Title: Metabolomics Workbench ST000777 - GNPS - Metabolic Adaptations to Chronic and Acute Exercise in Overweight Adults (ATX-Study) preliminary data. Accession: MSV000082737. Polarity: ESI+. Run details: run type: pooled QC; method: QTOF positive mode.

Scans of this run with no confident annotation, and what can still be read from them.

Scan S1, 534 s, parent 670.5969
369.300 5 C22H41O4+
383.314 8 C23H43O4+
397.332 23 C24H45O4+
411.348 14 C25H47O4+
425.356 14
453.391 14
467.405 5
481.422 9
495.440 8 C31H59O4+ (C9H21NO2 lost)
509.453 6
523.480 9
537.493 9 C37H63NO+•
565.519 11 C36H69O4+ (C4H11NO2 lost)
670.594 100 precursor
Assignment: Ion formula probably C40H80NO6+. Class: Glycerolipids. This scan alone may not settle the call. Confidence 0.90.

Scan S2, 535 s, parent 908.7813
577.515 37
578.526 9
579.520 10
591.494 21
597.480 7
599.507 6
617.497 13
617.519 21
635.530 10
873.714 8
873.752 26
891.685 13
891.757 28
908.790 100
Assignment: Ion formula probably C55H104NO8+. What was isolated is the M+2 isotope of that ion.

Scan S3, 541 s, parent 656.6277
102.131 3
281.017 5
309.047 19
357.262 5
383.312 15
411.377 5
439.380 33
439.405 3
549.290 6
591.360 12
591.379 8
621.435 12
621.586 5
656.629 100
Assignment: Composition C42H83NNaO2+; not identified further. This ion alone may not settle the call.
